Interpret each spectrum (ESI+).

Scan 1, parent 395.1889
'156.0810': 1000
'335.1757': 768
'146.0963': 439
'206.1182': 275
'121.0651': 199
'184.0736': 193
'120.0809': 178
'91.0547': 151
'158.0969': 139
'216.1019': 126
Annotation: By mass alone: 158.0969 C11H12N+, 156.0810 C11H10N+, 146.0963 C10H12N+, 121.0651 C8H9O+, 120.0809 C8H10N+, 91.0547 C7H7+. Observed at 10.8 min.

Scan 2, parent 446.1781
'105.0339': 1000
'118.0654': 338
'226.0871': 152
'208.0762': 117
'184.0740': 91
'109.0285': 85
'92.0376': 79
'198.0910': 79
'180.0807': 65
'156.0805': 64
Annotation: By mass alone: 118.0654 C8H8N+, 109.0285 C6H5O2+. Observed at 10.8 min.

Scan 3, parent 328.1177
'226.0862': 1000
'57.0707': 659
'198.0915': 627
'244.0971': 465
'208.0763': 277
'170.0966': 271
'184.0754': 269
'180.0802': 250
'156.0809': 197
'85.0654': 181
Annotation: By mass alone: 170.0966 C12H12N+, 156.0809 C11H10N+, 85.0654 C5H9O+. Observed at 10.9 min.

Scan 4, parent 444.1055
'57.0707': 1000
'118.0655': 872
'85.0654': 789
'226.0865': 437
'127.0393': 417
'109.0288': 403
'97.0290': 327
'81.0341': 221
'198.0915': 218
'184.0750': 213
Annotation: By mass alone: 127.0393 C6H7O3+, 118.0655 C8H8N+, 109.0288 C6H5O2+, 97.0290 C5H5O2+, 85.0654 C5H9O+, 81.0341 C5H5O+. Observed at 10.9 min.

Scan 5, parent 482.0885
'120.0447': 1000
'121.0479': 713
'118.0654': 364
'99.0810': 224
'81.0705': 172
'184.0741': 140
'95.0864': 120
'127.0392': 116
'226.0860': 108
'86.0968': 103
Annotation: By mass alone: 127.0392 C6H7O3+, 118.0654 C8H8N+, 99.0810 C6H11O+, 95.0864 C7H11+, 86.0968 C5H12N+, 81.0705 C6H9+. Observed at 11.1 min.

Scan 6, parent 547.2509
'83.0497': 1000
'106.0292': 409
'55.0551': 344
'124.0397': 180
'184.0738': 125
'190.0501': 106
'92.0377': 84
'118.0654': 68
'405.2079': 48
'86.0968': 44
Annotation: By mass alone: 124.0397 C6H6NO2+, 118.0654 C8H8N+, 83.0497 C5H7O+. Observed at 11.1 min.

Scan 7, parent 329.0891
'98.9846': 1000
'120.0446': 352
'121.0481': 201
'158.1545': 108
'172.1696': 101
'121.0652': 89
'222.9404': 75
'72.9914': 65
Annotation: By mass alone: 121.0652 C8H9O+. Observed at 11.2 min.

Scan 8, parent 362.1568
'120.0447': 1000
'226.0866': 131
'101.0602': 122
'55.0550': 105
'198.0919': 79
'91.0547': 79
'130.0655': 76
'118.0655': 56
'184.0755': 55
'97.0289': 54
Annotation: By mass alone: 130.0655 C9H8N+, 118.0655 C8H8N+, 101.0602 C5H9O2+, 97.0289 C5H5O2+, 91.0547 C7H7+, 55.0550 C4H7+. Observed at 11.2 min.

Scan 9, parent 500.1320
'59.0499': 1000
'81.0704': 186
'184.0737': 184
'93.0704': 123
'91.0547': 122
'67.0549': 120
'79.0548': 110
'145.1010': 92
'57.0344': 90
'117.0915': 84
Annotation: By mass alone: 145.1010 C11H13+, 117.0915 C6H13O2+, 93.0704 C7H9+, 91.0547 C7H7+, 81.0704 C6H9+, 79.0548 C6H7+, 67.0549 C5H7+, 59.0499 C3H7O+. Tentative formulas, best first: C21H27NO11P+ (89% of fragment height). Observed at 11.6 min.

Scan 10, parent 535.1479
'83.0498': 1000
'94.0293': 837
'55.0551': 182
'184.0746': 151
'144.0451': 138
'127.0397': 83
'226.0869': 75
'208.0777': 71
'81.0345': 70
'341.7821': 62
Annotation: By mass alone: 127.0397 C6H7O3+, 94.0293 C5H4NO+, 83.0498 C5H7O+. Observed at 11.8 min.

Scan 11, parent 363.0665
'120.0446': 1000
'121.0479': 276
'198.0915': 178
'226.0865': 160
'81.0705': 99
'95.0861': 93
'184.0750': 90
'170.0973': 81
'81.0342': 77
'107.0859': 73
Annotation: By mass alone: 170.0973 C12H12N+, 107.0859 C8H11+, 95.0861 C7H11+, 81.0705 C6H9+, 81.0342 C5H5O+. Tentative formulas, best first: C18H17Cl2N2O2+ (84% of fragment height). Observed at 12.2 min.

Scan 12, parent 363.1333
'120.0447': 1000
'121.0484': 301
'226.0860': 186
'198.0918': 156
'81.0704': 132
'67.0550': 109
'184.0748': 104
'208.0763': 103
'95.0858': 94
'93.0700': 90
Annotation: By mass alone: 95.0858 C7H11+, 93.0700 C7H9+, 81.0704 C6H9+, 67.0550 C5H7+. Tentative formulas, best first: C13H23N4O6S+ (90% of fragment height). Observed at 12.2 min.

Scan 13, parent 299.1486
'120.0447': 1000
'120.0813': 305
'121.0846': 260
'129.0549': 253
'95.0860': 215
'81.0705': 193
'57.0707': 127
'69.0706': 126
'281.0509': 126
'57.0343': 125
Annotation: By mass alone: 129.0549 C6H9O3+, 120.0813 C8H10N+, 95.0860 C7H11+, 81.0705 C6H9+, 69.0706 C5H9+, 57.0707 C4H9+. Observed at 12.2 min.

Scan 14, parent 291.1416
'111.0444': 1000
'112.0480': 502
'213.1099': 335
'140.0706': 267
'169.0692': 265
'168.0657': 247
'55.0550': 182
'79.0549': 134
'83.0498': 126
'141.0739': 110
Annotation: Likely formula C16H19NO4 ([M+H]+, ion C16H20NO4+). What was isolated is the M+1 isotope of that ion. Estimated probability 0.85. Observed at 12.2 min.

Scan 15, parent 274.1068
'144.0445': 1000 [C9H6NO+]
'98.0604': 132 [C5H8NO+]
'83.0497': 125 [C5H7O+]
'81.0705': 114 [C6H9+]
'67.0549': 114 [C5H7+]
'79.0549': 96 [C6H7+]
'91.0548': 92 [C7H7+]
'69.0341': 89 [C4H5O+]
'93.0705': 74 [C7H9+]
'119.0857': 64 [C9H11+]
Annotation: Ion formula C15H16NO4+; adduct and structure open. Likely class: Indoles and derivatives. This scan alone may not settle the call. Estimated probability 0.97. Observed at 12.3 min.

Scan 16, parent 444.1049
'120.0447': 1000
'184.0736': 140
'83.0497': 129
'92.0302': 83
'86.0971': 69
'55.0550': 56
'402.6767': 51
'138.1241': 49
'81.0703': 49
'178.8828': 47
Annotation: Tentative formulas, best first: C23H19NNaO7+ (72% of fragment height). Top candidate: [M+Na]+ of C23H19NO7. Under C23H19NNaO7+: assigned ions: 120.0447 C7H6NO+, 83.0497 C5H7O+, 81.0703 C6H9+, 55.0550 C4H7+. Observed at 12.3 min.

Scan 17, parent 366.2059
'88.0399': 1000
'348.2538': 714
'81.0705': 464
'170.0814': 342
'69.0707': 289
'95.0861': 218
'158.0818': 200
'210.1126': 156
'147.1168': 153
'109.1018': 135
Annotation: By mass alone: 170.0814 C8H12NO3+, 158.0818 C7H12NO3+, 147.1168 C11H15+, 109.1018 C8H13+, 95.0861 C7H11+, 88.0399 C3H6NO2+, 81.0705 C6H9+, 69.0707 C5H9+. Observed at 12.6 min.

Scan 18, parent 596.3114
'104.1074': 1000 [C5H14NO+]
'491.1814': 394
'86.0970': 278 [C5H12N+]
'367.1886': 256
'146.9819': 249
'327.1573': 47
'176.9921': 37
'413.2308': 32
'184.0740': 27
'369.1058': 22
Annotation: A weak lead: LPC 21:4, C29H52NO7P, [M+K]+. Estimated probability 0.65. Observed at 12.6 min.

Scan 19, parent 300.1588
'124.0760': 1000 [C7H10NO+]
'98.0605': 857 [C5H8NO+]
'67.0550': 622 [C5H7+]
'79.0548': 514 [C6H7+]
'93.0703': 477 [C7H9+]
'91.0548': 405 [C7H7+]
'105.0703': 298 [C8H9+]
'95.0859': 260 [C7H11+]
'81.0705': 249 [C6H9+]
'131.0859': 248 [C10H11+]
Annotation: Best ion formula, uncertain: C18H22NO3+. Estimated probability 0.51. Observed at 12.7 min.

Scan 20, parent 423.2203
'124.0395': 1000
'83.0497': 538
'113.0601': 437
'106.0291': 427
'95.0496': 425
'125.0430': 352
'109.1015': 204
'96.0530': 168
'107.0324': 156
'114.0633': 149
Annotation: By mass alone: 124.0395 C6H6NO2+, 113.0601 C6H9O2+, 109.1015 C8H13+, 95.0496 C6H7O+, 83.0497 C5H7O+. Observed at 12.7 min.

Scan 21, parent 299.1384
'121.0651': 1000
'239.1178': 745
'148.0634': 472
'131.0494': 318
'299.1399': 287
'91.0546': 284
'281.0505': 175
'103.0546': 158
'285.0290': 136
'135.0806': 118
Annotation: Neutral losses: C2H4O2 to 239.1178. Tentative formulas, best first: C17H19N2O3+ (74% of fragment height). Top candidate: [M+H]+ of C17H18N2O3. Under C17H19N2O3+: peaks explained: 239.1178 C15H15N2O+, 135.0806 C9H11O+, 131.0494 C9H7O+, 121.0651 C8H9O+, 103.0546 C8H7+, 91.0546 C7H7+. Observed at 12.7 min.

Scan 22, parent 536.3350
'184.0736': 1000
'104.1075': 607 [C5H14NO+]
'86.0971': 242 [C5H12N+]
'124.9999': 102 [C2H6O4P+]
'99.0808': 84 [C6H11O+]
'60.0815': 69 [C3H10N+]
'136.0755': 50 [C8H10NO+]
'466.5587': 46
'81.0706': 44 [C6H9+]
'518.4046': 42
Annotation: A weak lead: LPC 18:2;O, C26H50NO8P, [M+H]+. Estimated probability 0.94. Observed at 12.8 min.

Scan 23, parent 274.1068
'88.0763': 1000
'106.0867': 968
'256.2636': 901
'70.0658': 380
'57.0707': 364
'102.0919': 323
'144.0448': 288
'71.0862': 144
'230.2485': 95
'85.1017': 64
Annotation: Best ion formula, uncertain: C15H16NO4+. Observed at 12.9 min.

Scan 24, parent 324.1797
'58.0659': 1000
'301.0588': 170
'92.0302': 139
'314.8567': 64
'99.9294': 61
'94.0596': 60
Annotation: By mass alone: 58.0659 C3H8N+. Tentative formulas, best first: C17H26NO5+ (40% of fragment height). Observed at 12.9 min.

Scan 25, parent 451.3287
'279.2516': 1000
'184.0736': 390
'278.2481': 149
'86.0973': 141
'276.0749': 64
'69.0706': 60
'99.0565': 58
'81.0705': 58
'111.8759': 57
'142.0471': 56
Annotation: By mass alone: 86.0973 C5H12N+, 81.0705 C6H9+, 69.0706 C5H9+. Observed at 13.0 min.

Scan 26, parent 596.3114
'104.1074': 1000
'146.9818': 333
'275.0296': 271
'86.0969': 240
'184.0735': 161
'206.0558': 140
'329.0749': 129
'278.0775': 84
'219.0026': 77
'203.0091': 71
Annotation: By mass alone: 104.1074 C5H14NO+, 86.0969 C5H12N+. Observed at 13.0 min.

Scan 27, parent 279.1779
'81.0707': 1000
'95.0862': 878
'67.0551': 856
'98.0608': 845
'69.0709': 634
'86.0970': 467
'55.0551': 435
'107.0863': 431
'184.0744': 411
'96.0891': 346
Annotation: By mass alone: 107.0863 C8H11+, 95.0862 C7H11+, 86.0970 C5H12N+, 81.0707 C6H9+. Observed at 13.0 min.

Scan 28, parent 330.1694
'172.0758': 1000 [C11H10NO+]
'98.9848': 490
'123.1173': 234 [C9H15+]
'144.0813': 231 [C10H10N+]
'81.0706': 182 [C6H9+]
'91.0549': 128 [C7H7+]
'212.1076': 98 [C14H14NO+]
'69.0706': 93 [C5H9+]
'232.0977': 86 [C13H14NO3+]
'145.0646': 83 [C10H9O+]
Annotation: Best ion formula, uncertain: C19H24NO4+. Estimated probability 0.81. Observed at 13.1 min.

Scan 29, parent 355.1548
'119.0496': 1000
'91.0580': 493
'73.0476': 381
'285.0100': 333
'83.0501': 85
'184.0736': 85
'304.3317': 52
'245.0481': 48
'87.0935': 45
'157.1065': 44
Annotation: Reads as siloxane background ion. This scan alone may not settle the call. Estimated probability 0.93. Observed at 13.1 min.

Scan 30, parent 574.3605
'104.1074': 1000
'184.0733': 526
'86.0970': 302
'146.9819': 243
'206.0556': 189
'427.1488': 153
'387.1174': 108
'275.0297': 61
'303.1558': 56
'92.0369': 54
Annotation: By mass alone: 104.1074 C5H14NO+, 86.0970 C5H12N+. Observed at 13.3 min.

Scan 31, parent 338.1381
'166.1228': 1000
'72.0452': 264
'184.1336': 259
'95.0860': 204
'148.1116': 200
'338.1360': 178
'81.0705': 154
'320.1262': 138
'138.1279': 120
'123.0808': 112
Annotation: Tentative formulas, best first: C20H20NO4+ (75% of fragment height); C12H24N3O6S+ (75% of fragment height). Under C20H20NO4+: assigned ions: 148.1116 C10H14N+, 123.0808 C8H11O+, 95.0860 C7H11+, 81.0705 C6H9+, 72.0452 C3H6NO+. Observed at 13.3 min.

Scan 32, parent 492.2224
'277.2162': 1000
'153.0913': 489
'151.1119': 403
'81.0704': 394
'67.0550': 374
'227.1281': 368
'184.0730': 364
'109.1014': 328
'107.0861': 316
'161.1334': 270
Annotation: Tentative formulas, best first: C25H34NO9+ (79% of fragment height). Under C25H34NO9+: peaks explained: 277.2162 C18H29O2+, 227.1281 C12H19O4+, 161.1334 C12H17+, 153.0913 C9H13O2+, 151.1119 C10H15O+, 109.1014 C8H13+, 107.0861 C8H11+, 81.0704 C6H9+, 67.0550 C5H7+. Observed at 13.5 min.

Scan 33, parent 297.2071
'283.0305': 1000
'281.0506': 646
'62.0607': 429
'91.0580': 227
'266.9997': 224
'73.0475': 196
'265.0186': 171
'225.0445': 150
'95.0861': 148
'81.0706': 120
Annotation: By mass alone: 95.0861 C7H11+, 81.0706 C6H9+, 62.0607 C2H8NO+. Observed at 13.6 min.

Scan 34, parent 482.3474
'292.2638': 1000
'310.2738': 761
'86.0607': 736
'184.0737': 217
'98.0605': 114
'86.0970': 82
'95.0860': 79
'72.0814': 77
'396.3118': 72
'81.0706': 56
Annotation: Tentative formulas, best first: C27H48NO6+ (86% of fragment height). Under C27H48NO6+: fragment formulas: 396.3118 C23H42NO4+, 310.2738 C19H36NO2+, 292.2638 C19H34NO+, 98.0605 C5H8NO+, 95.0860 C7H11+, 86.0970 C5H12N+, 86.0607 C4H8NO+, 81.0706 C6H9+, 72.0814 C4H10N+. Observed at 13.6 min.

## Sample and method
Species: Caenorhabditis elegans
MS platform: Q Exactive HF
Preparation in this study: Methanol extraction of lyophilized worm pellets or spent medium; Vanquish UHPLC, Hypersil GOLD C18, water-acetonitrile with 0.1% formic acid; Q Exactive HF, positive mode, MS2 acquisition.
Genotype: wild type (N2)
Method: MS2 acquisition: prm
Material: worm body (endo-metabolome)
Title: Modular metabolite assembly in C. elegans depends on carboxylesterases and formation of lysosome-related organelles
